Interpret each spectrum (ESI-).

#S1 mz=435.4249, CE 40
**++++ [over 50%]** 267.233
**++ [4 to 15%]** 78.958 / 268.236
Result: Tentative formulas, best first: C29H55O2- (score 0.40, explains 64%). The spectrum may be mixed. RT 10.3 min.

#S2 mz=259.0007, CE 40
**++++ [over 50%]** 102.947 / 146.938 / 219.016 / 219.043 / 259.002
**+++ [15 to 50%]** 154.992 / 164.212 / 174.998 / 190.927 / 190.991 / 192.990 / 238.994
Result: Reads as copper adduct ion (CuC6H11N3O3Na-). RT 10.3 min.

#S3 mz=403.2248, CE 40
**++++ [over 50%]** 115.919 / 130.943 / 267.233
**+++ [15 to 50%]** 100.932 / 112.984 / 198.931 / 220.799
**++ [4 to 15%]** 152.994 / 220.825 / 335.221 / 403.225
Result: Ion formula probably C20H36O6P-. Some main peaks are unassigned, so the spectrum may be mixed. The spectrum may be mixed. RT 10.3 min.

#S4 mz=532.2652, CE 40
**++++ [over 50%]** 218.072 / 267.233 [C17H31O2-] / 464.279
**+++ [15 to 50%]** 78.958 [O3P-]
**++ [4 to 15%]** 56.949 / 65.013 / 127.016 / 150.932 / 152.995 / 196.037 / 227.201 [C14H27O2-] / 430.754
Result: Tentatively the lipid LPE 17:1 (C22H44NO7P, [M-H+HCOONa]-). This ion alone may not settle the call. RT 10.3 min.

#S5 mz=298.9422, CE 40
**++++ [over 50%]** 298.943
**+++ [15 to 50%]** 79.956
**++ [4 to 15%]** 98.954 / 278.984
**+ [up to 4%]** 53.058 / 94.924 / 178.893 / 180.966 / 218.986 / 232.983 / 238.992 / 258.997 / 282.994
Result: Likely inorganic or metal-containing ion. This scan alone may not settle the call. RT 10.3 min.

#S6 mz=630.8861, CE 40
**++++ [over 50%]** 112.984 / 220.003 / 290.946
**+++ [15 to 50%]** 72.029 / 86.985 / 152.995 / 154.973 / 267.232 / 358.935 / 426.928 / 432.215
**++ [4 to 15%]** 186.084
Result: Likely inorganic or metal-containing ion. RT 10.3 min.

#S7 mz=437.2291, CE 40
**++++ [over 50%]** 267.233 [C17H31O2-] / 269.239
**+++ [15 to 50%]** 268.236
**++ [4 to 15%]** 78.958 [O3P-] / 110.984 [CH4O4P-] / 167.010 [C4H8O5P-] / 269.212 [C16H29O3-]
Result: Ion formula probably C20H38O8P-. This ion alone may not settle the call. The spectrum may be mixed. RT 10.3 min.

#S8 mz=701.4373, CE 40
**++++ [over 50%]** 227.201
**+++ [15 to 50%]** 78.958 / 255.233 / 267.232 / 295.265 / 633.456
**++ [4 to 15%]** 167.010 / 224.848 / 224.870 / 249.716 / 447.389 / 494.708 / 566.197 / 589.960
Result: Tentative formulas, best first: C37H66O10P- (score 0.72, explains 64%). Top candidate: [M-H]- of C37H67O10P. Assuming C37H66O10P-: fragment formulas: 447.389 C26H56O3P-, 295.265 C19H35O2-, 267.232 C17H31O2-, 255.233 C16H31O2-, 227.201 C14H27O2-, 167.010 C4H8O5P-, 78.958 O3P-. RT 10.3 min.

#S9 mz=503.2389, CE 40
**++++ [over 50%]** 267.233 [C17H31O2-]
**+++ [15 to 50%]** 435.252
**++ [4 to 15%]** 78.958 [O3P-] / 110.984 / 167.010
Result: Probably LPA 18:1, C21H41O7P, as [M-H+HCOONa]-. This ion alone may not settle the call. RT 10.3 min.

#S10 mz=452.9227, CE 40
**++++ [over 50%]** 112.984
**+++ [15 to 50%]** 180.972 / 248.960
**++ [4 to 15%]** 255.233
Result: Likely inorganic or metal-containing ion. RT 10.3 min.

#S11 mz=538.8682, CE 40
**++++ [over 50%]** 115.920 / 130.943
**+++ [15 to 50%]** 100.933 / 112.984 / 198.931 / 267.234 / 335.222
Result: Likely inorganic or metal-containing ion. RT 10.3 min.

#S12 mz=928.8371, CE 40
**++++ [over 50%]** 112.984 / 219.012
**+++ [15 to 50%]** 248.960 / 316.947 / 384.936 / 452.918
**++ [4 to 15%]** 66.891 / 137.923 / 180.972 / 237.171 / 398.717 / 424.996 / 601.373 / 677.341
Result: Reads as salt cluster ion (C14H10O24F6Na11-). RT 10.3 min.

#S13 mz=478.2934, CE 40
**++++ [over 50%]** 78.958 [O3P-] / 206.896 / 267.233 [C17H31O2-] / 281.249 [C18H33O2-]
**+++ [15 to 50%]** 74.970 / 152.994 [C3H6O5P-] / 189.951 / 205.168 / 224.858 / 253.217 [C16H29O2-] / 274.887 / 478.295 [C23H45NO7P- precursor]
Result: C23H45NO7P-; most likely C23H46NO7P as [M-H]-. No structure assigned. The spectrum may be mixed. RT 10.3 min.

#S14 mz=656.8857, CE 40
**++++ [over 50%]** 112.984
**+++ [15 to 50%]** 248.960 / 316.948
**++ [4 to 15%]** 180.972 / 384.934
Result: Likely inorganic or metal-containing ion. RT 10.3 min.

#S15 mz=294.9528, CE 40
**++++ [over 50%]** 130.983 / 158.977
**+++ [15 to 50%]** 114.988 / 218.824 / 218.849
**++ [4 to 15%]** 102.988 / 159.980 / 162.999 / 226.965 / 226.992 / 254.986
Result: Likely inorganic or metal-containing ion. RT 10.3 min.

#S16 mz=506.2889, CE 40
**++++ [over 50%]** 267.233 [C17H31O2-]
**+++ [15 to 50%]** 78.958 [O3P-] / 152.995 [C3H6O5P-] / 309.280 [C20H37O2-] / 506.287 [C24H45NO8P- precursor]
**++ [4 to 15%]** 64.987 [HO4-] / 80.888 / 171.179 / 253.217 [C16H29O2-] / 255.232 [C16H31O2-] / 268.237 / 281.245 [C18H33O2-] / 438.260 [C20H41NO7P- (C4H4O lost)] / 439.720
Result: C24H45NO8P-; most likely C24H46NO8P as [M-H]-. No structure assigned. Likely class: Glycerophospholipids. RT 10.3 min.
Possible structures for C24H46NO8P [M-H]- (probability): CCCCCCCC=CCCCCCCCC(=O)OCC(O)COP(=O)(O)OCCNC(C)=O (13%); CCCCCCCC=CCCCCCCCC(=O)NCCOP(=O)(O)OCC(O)COC(C)=O (5%); not listed (82%)

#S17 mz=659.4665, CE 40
**++++ [over 50%]** 218.061 / 218.087 / 253.217 [C16H29O2-]
**+++ [15 to 50%]** 112.985 / 248.961 / 255.232 [C16H31O2-] / 267.232 [C17H31O2-]
**++ [4 to 15%]** 146.939 / 291.875 / 503.263
Result: Ion formula probably C36H68O8P-. RT 10.3 min.
Possible structures for C36H69O8P [M-H]- (probability): CCCCC=CCCCCCCCCCC(=O)OC(COC(=O)CCCCCCCCCCCCCCC)COP(=O)(O)OC (16%); CCCCCCC=CCCCCCCCC(=O)OC(COC(=O)CCCCCCCCCCCCCCC)COP(=O)(O)OC (6%); CCCCCCC=CCCCCCCCC(=O)OC(COC(=O)CCCCCCCCCCCCCC)COP(=O)(O)OCC (5%); not listed (73%)

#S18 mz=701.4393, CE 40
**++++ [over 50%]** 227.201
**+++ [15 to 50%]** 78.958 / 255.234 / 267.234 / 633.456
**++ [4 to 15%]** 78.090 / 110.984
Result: Tentative formulas, best first: C37H66O10P- (score 0.51, explains 91%). Top candidate: [M-H]- of C37H67O10P. Assuming C37H66O10P-: fragments: 267.234 C17H31O2-, 255.234 C16H31O2-, 227.201 C14H27O2-, 110.984 CH4O4P-, 78.958 O3P-. RT 10.3 min.

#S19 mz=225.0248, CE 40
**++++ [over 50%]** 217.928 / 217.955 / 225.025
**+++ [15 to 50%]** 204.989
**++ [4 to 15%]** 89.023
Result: Likely inorganic or metal-containing ion. The spectrum may be mixed. RT 10.3 min.

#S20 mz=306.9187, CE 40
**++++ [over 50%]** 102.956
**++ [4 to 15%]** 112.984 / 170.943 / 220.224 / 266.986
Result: Likely inorganic or metal-containing ion. RT 10.3 min.

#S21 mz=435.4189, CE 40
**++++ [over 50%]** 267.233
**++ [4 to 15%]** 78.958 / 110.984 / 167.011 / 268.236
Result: Tentative formulas, best first: C29H55O2- (score 0.65, explains 50%). Top candidate: [M-H]- of C29H56O2. The spectrum may be mixed. RT 10.3 min.

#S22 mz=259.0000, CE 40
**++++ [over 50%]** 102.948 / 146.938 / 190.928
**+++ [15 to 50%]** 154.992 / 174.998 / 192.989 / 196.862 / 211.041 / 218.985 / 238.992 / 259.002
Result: Reads as copper adduct ion (CuC6H11N3O3Na-). RT 10.3 min.

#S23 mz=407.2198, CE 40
**++++ [over 50%]** 78.958 [O3P-] / 152.995 [C3H6O5P-]
**+++ [15 to 50%]** 407.218 [C19H36O7P- precursor]
**++ [4 to 15%]** 365.226
Result: Probably LPA 16:1, C19H37O7P, as [M-H]-. RT 10.4 min.

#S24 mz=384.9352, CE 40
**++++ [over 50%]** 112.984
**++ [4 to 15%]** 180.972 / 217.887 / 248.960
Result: Reads as salt cluster ion (C6O6F9Na2-). RT 10.4 min.

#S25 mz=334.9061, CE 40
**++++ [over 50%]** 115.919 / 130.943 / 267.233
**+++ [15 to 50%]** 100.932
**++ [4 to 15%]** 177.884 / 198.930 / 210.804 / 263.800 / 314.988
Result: Likely inorganic or metal-containing ion. The spectrum may be mixed. RT 10.4 min.

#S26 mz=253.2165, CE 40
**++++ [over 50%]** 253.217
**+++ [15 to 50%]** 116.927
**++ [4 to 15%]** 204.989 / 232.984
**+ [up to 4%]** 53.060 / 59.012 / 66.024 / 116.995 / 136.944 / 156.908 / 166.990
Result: Ion formula probably C16H29O2-. May be an in-source fragment. RT 10.4 min.

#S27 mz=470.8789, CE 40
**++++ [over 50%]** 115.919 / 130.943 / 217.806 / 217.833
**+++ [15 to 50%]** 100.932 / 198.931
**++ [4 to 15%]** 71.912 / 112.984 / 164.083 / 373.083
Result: Likely inorganic or metal-containing ion. RT 10.4 min.

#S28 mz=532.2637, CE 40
**++++ [over 50%]** 267.233 [C17H31O2-] / 464.278
**+++ [15 to 50%]** 78.958 [O3P-] / 218.069
**++ [4 to 15%]** 63.038 / 93.031 [C4H6NaO-] / 152.995 / 196.038 / 218.032 / 218.112 / 224.849 / 227.202 [C14H27O2-] / 458.513 / 497.329
Result: Tentatively the lipid LPE 17:1 (C22H44NO7P, [M-H+HCOONa]-). This ion alone may not settle the call. RT 10.4 min.

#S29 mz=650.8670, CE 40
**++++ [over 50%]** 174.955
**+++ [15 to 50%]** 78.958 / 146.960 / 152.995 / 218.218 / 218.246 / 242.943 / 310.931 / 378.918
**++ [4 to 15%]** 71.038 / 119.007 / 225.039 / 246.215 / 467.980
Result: Likely inorganic or metal-containing ion. RT 10.4 min.

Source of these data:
Species: Edwardsiella tarda
Instrument: Agilent 6470A
Preparation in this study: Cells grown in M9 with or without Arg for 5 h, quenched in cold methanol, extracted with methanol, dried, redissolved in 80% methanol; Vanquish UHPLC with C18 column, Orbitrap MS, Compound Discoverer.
Run details: treatment: exogenous L-arginine; medium: M9 minimal medium; time: 5 h; strain: ATCC 15947; material: Bacterial cells
Project: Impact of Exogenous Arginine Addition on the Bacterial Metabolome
